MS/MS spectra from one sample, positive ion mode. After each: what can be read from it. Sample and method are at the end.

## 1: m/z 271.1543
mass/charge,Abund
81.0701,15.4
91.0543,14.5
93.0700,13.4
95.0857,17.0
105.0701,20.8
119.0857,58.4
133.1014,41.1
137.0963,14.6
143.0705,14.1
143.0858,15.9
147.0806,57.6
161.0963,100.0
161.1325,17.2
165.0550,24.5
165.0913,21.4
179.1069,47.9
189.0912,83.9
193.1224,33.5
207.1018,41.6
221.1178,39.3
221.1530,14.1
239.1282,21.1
Ion C14H23O5+, likely [M+H]+ of C14H22O5; structure open. Retention time: 503 s.
Fragment ions: 81.0701 C6H9+; 91.0543 C7H7+; 93.0700 C7H9+; 95.0857 C7H11+; 105.0701 C8H9+; 119.0857 C9H11+; 133.1014 C10H13+; 137.0963 C9H13O+; 143.0705 C7H11O3+; 143.0858 C11H11+; 147.0806 C10H11O+; 161.0963 C11H13O+; 161.1325 C12H17+; 165.0913 C10H13O2+; 179.1069 C11H15O2+; 189.0912 C12H13O2+; 193.1224 C12H17O2+; 207.1018 C12H15O3+; 221.1178 C13H17O3+; 239.1282 C13H19O4+

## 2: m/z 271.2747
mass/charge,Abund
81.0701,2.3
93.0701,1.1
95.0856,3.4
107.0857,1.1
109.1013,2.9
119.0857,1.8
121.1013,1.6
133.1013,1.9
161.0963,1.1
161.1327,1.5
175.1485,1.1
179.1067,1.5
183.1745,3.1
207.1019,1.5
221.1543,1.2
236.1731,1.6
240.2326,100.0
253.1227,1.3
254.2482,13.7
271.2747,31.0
[M+H]+ of C16H34N2O; a weak lead is N-[3-(methylamino)propyl]dodecanamide, CCCCCCCCCCCC(=O)NCCCNC or something close to it. Retention time: 541 s.
Structure candidates for C16H34N2O [M+H]+, most likely first: N-[3-(methylamino)propyl]dodecanamide, CCCCCCCCCCCC(=O)NCCCNC 0.67; not listed 0.33
Fragment ions: 240.2326 C15H30NO+; 254.2482 C16H32NO+; 271.2747 precursor

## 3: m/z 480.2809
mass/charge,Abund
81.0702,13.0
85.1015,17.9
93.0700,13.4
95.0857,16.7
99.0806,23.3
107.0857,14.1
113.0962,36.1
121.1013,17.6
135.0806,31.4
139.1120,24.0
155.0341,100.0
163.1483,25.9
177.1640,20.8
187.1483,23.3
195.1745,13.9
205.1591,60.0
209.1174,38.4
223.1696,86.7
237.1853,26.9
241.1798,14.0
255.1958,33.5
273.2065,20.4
Ion C22H42NO10+, likely [M+NH4]+ of C22H38O10; structure open. Retention time: 490 s.
Fragment ions: 81.0702 C6H9+; 85.1015 C6H13+; 93.0700 C7H9+; 95.0857 C7H11+; 99.0806 C6H11O+; 107.0857 C8H11+; 113.0962 C7H13O+; 121.1013 C9H13+; 135.0806 C9H11O+; 139.1120 C9H15O+; 155.0341 C7H7O4+; 163.1483 C12H19+; 177.1640 C13H21+; 187.1483 C14H19+; 195.1745 C13H23O+; 205.1591 C14H21O+; 209.1174 C12H17O3+; 223.1696 C14H23O2+; 237.1853 C15H25O2+; 241.1798 C14H25O3+; 255.1958 C15H27O3+; 273.2065 C15H29O4+

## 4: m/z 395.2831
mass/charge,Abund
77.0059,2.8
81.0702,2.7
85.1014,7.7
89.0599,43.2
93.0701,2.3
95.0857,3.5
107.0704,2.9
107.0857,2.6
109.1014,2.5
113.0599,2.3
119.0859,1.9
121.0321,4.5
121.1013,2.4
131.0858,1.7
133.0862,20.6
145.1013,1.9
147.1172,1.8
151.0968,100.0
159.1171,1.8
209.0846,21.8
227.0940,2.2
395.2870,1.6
Low-mass fragments fit 151.0968 C6H15O4+, 133.0862 C6H13O3+, 89.0599 C4H9O2+, 85.1014 C6H13+. Often a marker: 133.0862 (polyethylene glycol unit), 89.0599 (polyethylene glycol unit); isomers are possible. Formula candidates: C20H43O5S+ (score 0.37, explains 97%). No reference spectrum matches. Retention time: 556 s.

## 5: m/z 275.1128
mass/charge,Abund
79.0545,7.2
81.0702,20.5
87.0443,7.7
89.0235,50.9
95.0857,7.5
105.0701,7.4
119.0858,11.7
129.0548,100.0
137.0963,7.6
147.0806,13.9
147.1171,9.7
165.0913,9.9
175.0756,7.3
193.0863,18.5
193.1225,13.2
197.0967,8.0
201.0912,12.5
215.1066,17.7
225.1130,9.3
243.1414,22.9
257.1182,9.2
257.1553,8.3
Ion formula probably C12H19O7+. Retention time: 510 s.
Structure candidates for C12H18O7 [M+H]+, most likely first: C=CCOC(=O)OCCOCCOC(=O)OCC=C 0.37; not listed 0.63
Fragment ions: 79.0545 C6H7+; 81.0702 C6H9+; 87.0443 C4H7O2+; 89.0235 C3H5O3+; 95.0857 C7H11+; 105.0701 C8H9+; 119.0858 C9H11+; 129.0548 C6H9O3+; 137.0963 C9H13O+; 147.0806 C10H11O+; 165.0913 C10H13O2+; 175.0756 C11H11O2+; 193.0863 C11H13O3+

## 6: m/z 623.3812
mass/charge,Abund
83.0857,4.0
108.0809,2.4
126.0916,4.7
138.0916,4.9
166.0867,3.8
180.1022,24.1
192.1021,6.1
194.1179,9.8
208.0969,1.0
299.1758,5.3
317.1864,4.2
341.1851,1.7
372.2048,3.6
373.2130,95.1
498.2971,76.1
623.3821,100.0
Ion C35H51N4O6+, likely [M+H]+ of C35H50N4O6; structure open. Class: Tetrapyrroles and derivatives. Retention time: 491 s.
Fragment ions: 83.0857 C6H11+; 126.0916 C7H12NO+; 138.0916 C8H12NO+; 180.1022 C10H14NO2+; 192.1021 C11H14NO2+; 194.1179 C11H16NO2+; 299.1758 C18H23N2O2+; 317.1864 C18H25N2O3+; 373.2130 C21H29N2O4+; 498.2971 C28H40N3O5+; 623.3821 precursor

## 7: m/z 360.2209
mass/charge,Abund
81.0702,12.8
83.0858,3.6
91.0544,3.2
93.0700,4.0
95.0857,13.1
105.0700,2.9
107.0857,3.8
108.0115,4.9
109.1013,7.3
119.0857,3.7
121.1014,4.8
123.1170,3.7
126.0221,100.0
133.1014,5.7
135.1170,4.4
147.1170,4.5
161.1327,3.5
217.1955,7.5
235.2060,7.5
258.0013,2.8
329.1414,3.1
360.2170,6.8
A weak lead: FA 16:2 amide of taurine, C18H33NO4S, [M+H]+. Retention time: 489 s.
Fragment ions: 81.0702 C6H9+; 95.0857 C7H11+; 108.0115 C2H6NO2S+; 109.1013 C8H13+; 121.1014 C9H13+; 126.0221 C2H8NO3S+; 133.1014 C10H13+; 135.1170 C10H15+; 147.1170 C11H15+; 217.1955 C16H25+; 235.2060 C16H27O+; 360.2170 precursor

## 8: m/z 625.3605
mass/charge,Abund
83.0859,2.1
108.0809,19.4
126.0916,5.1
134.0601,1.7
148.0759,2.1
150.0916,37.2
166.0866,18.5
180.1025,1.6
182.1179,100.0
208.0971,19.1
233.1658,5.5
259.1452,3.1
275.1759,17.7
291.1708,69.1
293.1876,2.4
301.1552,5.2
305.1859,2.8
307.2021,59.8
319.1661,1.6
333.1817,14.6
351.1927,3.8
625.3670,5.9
Ion formula probably C34H49N4O7+. Retention time: 514 s.
Fragment ions: 108.0809 C7H10N+; 126.0916 C7H12NO+; 150.0916 C9H12NO+; 166.0866 C9H12NO2+; 182.1179 C10H16NO2+; 208.0971 C11H14NO3+; 233.1658 C14H21N2O+; 275.1759 C16H23N2O2+; 291.1708 C16H23N2O3+; 301.1552 C17H21N2O3+; 307.2021 C17H27N2O3+; 333.1817 C18H25N2O4+; 625.3670 precursor

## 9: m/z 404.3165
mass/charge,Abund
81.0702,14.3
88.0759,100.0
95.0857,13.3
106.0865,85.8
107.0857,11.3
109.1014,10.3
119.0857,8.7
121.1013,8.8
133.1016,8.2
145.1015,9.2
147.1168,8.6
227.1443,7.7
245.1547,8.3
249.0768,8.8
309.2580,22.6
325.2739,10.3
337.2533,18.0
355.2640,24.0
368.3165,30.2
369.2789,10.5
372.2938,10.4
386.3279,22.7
Ion formula probably C25H42NO3+. Retention time: 534 s.
Fragment ions: 81.0702 C6H9+; 95.0857 C7H11+; 107.0857 C8H11+; 109.1014 C8H13+; 119.0857 C9H11+; 121.1013 C9H13+; 133.1016 C10H13+; 145.1015 C11H13+; 147.1168 C11H15+; 245.1547 C16H21O2+; 309.2580 C23H33+; 325.2739 C20H37O3+; 337.2533 C24H33O+; 355.2640 C24H35O2+; 369.2789 C25H37O2+

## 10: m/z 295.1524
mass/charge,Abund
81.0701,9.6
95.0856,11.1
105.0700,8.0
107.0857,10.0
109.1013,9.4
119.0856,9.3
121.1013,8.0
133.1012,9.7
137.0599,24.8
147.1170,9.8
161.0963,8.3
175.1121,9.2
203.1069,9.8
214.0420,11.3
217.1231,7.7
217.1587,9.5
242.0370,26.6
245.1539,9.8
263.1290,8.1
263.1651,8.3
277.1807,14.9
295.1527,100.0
Ion C14H24NaO5+, likely [M+Na]+ of C14H24O5; structure open. This ion alone may not settle the call. Retention time: 533 s.
Fragment ions: 81.0701 C6H9+; 95.0856 C7H11+; 105.0700 C8H9+; 107.0857 C8H11+; 109.1013 C8H13+; 119.0856 C9H11+; 121.1013 C9H13+; 133.1012 C10H13+; 137.0599 C8H9O2+; 147.1170 C11H15+; 161.0963 C11H13O+; 175.1121 C12H15O+; 203.1069 C13H15O2+; 217.1231 C14H17O2+; 295.1527 precursor

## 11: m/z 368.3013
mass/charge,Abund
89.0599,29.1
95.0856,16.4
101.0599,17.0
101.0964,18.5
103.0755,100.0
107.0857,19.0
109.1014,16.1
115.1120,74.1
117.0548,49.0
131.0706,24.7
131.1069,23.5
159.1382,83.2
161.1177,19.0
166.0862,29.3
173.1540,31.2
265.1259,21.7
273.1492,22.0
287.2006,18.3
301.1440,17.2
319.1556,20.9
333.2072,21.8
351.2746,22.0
Ion C18H42NO6+, likely [M+NH4]+ of C18H38O6; structure open. Retention time: 539 s.
Fragment ions: 89.0599 C4H9O2+; 95.0856 C7H11+; 101.0599 C5H9O2+; 101.0964 C6H13O+; 103.0755 C5H11O2+; 107.0857 C8H11+; 109.1014 C8H13+; 115.1120 C7H15O+; 117.0548 C5H9O3+; 131.0706 C6H11O3+; 131.1069 C7H15O2+; 159.1382 C9H19O2+; 161.1177 C8H17O3+; 173.1540 C10H21O2+; 351.2746 C18H39O6+

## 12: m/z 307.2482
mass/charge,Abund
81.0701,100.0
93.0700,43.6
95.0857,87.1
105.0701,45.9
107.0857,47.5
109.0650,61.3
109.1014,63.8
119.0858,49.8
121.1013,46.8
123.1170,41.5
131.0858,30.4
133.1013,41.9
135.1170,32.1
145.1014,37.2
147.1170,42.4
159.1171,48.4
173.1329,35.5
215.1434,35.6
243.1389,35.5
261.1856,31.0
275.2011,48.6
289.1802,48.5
Ion C16H35O5+, likely [M+H]+ of C16H34O5; structure open. A better scan would help confirm this. Retention time: 545 s.
Structure candidates for C16H34O5 [M+H]+, most likely first: CCCCOCC(C)OCC(C)OCC(C)OCC(C)O 0.19; 2-[2-[2-(2-butoxypropoxy)propoxy]propoxy]propan-1-ol, CCCCOC(C)COC(C)COC(C)COC(C)CO 0.06; not listed 0.75
Fragment ions: 81.0701 C6H9+; 93.0700 C7H9+; 95.0857 C7H11+; 105.0701 C8H9+; 107.0857 C8H11+; 109.0650 C7H9O+; 109.1014 C8H13+; 119.0858 C9H11+; 121.1013 C9H13+; 123.1170 C9H15+; 131.0858 C10H11+; 133.1013 C10H13+; 135.1170 C10H15+; 145.1014 C11H13+; 147.1170 C11H15+; 159.1171 C12H15+

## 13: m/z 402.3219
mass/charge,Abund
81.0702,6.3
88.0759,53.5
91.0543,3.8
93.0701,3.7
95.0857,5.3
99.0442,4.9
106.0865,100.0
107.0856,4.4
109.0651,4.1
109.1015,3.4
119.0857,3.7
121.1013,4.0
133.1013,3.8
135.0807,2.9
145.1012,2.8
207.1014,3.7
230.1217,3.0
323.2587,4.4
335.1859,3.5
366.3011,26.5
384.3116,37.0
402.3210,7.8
A weak lead: FA 18:1;O2 amide of diethanolamine, C22H43NO5, [M+H]+. Retention time: 510 s.
Fragment ions: 81.0702 C6H9+; 88.0759 C4H10NO+; 95.0857 C7H11+; 99.0442 C5H7O2+; 106.0865 C4H12NO2+; 107.0856 C8H11+; 109.0651 C7H9O+; 121.1013 C9H13+; 323.2587 C20H35O3+; 366.3011 C22H40NO3+; 384.3116 C22H42NO4+; 402.3210 precursor

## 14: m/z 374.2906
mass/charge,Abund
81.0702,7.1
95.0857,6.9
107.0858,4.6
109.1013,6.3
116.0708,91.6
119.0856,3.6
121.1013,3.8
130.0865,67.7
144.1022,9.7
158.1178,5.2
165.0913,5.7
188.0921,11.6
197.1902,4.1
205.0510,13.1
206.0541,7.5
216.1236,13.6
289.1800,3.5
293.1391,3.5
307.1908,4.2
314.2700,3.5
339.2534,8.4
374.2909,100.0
Ion C20H40NO5+, likely [M]+ of C20H40NO5; structure open. Class: Carboxylic acids and derivatives. Retention time: 561 s.
Fragment ions: 81.0702 C6H9+; 95.0857 C7H11+; 107.0858 C8H11+; 109.1013 C8H13+; 116.0708 C5H10NO2+; 121.1013 C9H13+; 130.0865 C6H12NO2+; 144.1022 C7H14NO2+; 158.1178 C8H16NO2+; 165.0913 C10H13O2+; 188.0921 C8H14NO4+; 197.1902 C13H25O+; 216.1236 C10H18NO4+; 339.2534 C20H35O4+; 374.2909 precursor

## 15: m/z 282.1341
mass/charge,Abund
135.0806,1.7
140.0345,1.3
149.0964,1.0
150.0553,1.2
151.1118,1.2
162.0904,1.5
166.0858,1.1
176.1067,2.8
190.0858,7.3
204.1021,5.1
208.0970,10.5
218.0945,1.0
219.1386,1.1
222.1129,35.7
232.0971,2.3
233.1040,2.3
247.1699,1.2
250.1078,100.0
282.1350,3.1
Ion C14H20NO5+, likely [M+H]+ of C14H19NO5; structure open. Retention time: 535 s.
Fragment ions: 190.0858 C11H12NO2+; 204.1021 C12H14NO2+; 208.0970 C11H14NO3+; 222.1129 C12H16NO3+; 250.1078 C13H16NO4+; 282.1350 precursor

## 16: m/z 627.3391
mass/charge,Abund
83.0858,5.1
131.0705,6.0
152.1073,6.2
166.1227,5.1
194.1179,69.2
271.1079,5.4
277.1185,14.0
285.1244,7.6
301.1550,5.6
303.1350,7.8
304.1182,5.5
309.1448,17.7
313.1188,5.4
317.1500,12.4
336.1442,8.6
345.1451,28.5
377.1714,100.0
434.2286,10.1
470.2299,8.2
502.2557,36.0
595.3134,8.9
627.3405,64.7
Ion formula probably C33H47N4O8+. Retention time: 544 s.
Fragment ions: 83.0858 C6H11+; 131.0705 C6H11O3+; 152.1073 C9H14NO+; 166.1227 C10H16NO+; 194.1179 C11H16NO2+; 271.1079 C15H15N2O3+; 277.1185 C14H17N2O4+; 285.1244 C16H17N2O3+; 301.1550 C17H21N2O3+; 303.1350 C16H19N2O4+; 304.1182 C16H18NO5+; 309.1448 C15H21N2O5+; 313.1188 C17H17N2O4+; 317.1500 C17H21N2O4+; 336.1442 C17H22NO6+; 345.1451 C18H21N2O5+; 377.1714 C19H25N2O6+; 434.2286 C22H32N3O6+; 470.2299 C25H32N3O6+; 502.2557 C26H36N3O7+; 595.3134 C32H43N4O7+; 627.3405 precursor

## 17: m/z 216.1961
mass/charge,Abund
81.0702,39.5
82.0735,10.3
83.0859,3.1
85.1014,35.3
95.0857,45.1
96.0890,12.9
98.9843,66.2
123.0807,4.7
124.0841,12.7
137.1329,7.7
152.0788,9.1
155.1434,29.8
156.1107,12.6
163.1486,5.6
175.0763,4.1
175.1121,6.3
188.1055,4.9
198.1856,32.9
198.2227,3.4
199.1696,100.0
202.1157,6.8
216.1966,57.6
[M+H]+ of C12H25NO2; a weak lead is NAE 10:0, CCCCCCCCCC(=O)NCCO or something close to it. Retention time: 509 s.
Structure candidates for C12H25NO2 [M+H]+, most likely first: NAE 10:0, CCCCCCCCCC(=O)NCCO 0.35; 2-aminoethyl decanoate, CCCCCCCCCC(=O)OCCN 0.05; not listed 0.60
Fragment ions: 81.0702 C6H9+; 85.1014 C6H13+; 95.0857 C7H11+; 137.1329 C10H17+; 155.1434 C10H19O+; 163.1486 C12H19+; 198.1856 C12H24NO+; 199.1696 C12H23O2+; 216.1966 precursor

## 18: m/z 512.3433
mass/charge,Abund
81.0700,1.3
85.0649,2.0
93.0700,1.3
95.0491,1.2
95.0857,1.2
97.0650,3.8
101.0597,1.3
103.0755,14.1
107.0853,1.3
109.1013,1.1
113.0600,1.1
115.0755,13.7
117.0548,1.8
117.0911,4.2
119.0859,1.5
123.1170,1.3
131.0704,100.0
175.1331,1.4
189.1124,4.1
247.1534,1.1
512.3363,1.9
Ion formula probably C24H50NO10+. Retention time: 487 s.
Fragment ions: 103.0755 C5H11O2+; 115.0755 C6H11O2+; 117.0911 C6H13O2+; 131.0704 C6H11O3+; 189.1124 C9H17O4+

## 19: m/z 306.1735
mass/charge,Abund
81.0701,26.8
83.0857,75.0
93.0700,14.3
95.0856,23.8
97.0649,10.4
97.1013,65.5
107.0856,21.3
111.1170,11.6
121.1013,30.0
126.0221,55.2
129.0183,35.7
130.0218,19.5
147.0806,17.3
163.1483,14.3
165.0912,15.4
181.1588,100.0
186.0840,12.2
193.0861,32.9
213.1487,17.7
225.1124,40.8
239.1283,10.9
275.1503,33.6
Ion formula probably C14H28NO4S+. Retention time: 511 s.
Fragment ions: 81.0701 C6H9+; 83.0857 C6H11+; 93.0700 C7H9+; 95.0856 C7H11+; 97.0649 C6H9O+; 97.1013 C7H13+; 107.0856 C8H11+; 111.1170 C8H15+; 121.1013 C9H13+; 126.0221 C2H8NO3S+; 129.0183 C5H5O4+; 147.0806 C10H11O+; 163.1483 C12H19+; 165.0912 C10H13O2+; 181.1588 C12H21O+; 213.1487 C12H21O3+

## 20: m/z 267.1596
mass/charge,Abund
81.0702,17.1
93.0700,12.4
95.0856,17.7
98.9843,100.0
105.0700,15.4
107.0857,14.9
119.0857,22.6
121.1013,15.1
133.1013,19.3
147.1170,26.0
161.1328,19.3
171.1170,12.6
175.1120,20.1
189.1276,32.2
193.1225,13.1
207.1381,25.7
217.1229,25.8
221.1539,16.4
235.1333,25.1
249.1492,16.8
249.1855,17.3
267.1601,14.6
Composition C15H23O4+; not identified further. Retention time: 536 s.
Fragment ions: 81.0702 C6H9+; 93.0700 C7H9+; 95.0856 C7H11+; 105.0700 C8H9+; 107.0857 C8H11+; 119.0857 C9H11+; 121.1013 C9H13+; 133.1013 C10H13+; 147.1170 C11H15+; 161.1328 C12H17+; 171.1170 C13H15+; 175.1120 C12H15O+; 189.1276 C13H17O+; 193.1225 C12H17O2+; 207.1381 C13H19O2+; 217.1229 C14H17O2+; 221.1539 C14H21O2+; 235.1333 C14H19O3+; 249.1492 C15H21O3+; 267.1601 precursor

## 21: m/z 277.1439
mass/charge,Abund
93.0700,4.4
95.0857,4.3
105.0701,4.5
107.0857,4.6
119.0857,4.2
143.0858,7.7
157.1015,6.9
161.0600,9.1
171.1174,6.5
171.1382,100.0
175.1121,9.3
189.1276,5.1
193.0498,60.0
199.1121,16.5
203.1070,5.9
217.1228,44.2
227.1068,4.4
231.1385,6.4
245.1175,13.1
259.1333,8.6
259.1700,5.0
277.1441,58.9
Composition C16H21O4+; not identified further. Retention time: 519 s.
Fragment ions: 93.0700 C7H9+; 95.0857 C7H11+; 105.0701 C8H9+; 107.0857 C8H11+; 119.0857 C9H11+; 143.0858 C11H11+; 157.1015 C12H13+; 161.0600 C10H9O2+; 171.1174 C13H15+; 175.1121 C12H15O+; 189.1276 C13H17O+; 193.0498 C10H9O4+; 199.1121 C14H15O+; 203.1070 C13H15O2+; 217.1228 C14H17O2+; 227.1068 C15H15O2+; 231.1385 C15H19O2+; 245.1175 C15H17O3+; 259.1333 C16H19O3+; 277.1441 precursor

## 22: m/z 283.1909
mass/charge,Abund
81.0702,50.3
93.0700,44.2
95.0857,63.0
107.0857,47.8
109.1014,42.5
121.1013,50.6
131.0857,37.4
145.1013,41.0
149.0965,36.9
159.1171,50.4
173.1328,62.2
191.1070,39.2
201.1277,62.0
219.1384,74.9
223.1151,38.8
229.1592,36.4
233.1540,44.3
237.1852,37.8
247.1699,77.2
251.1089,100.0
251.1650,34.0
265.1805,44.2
Ion C16H27O4+, likely [M+H]+ of C16H26O4; structure open. Retention time: 536 s.
Fragment ions: 81.0702 C6H9+; 93.0700 C7H9+; 95.0857 C7H11+; 107.0857 C8H11+; 109.1014 C8H13+; 121.1013 C9H13+; 131.0857 C10H11+; 145.1013 C11H13+; 149.0965 C10H13O+; 173.1328 C13H17+; 201.1277 C14H17O+; 219.1384 C14H19O2+; 229.1592 C16H21O+; 233.1540 C15H21O2+; 237.1852 C15H25O2+; 247.1699 C16H23O2+; 251.1650 C15H23O3+; 265.1805 C16H25O3+

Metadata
Source given for the study: environmental samples
Acquired on: Q Exactive
Preparation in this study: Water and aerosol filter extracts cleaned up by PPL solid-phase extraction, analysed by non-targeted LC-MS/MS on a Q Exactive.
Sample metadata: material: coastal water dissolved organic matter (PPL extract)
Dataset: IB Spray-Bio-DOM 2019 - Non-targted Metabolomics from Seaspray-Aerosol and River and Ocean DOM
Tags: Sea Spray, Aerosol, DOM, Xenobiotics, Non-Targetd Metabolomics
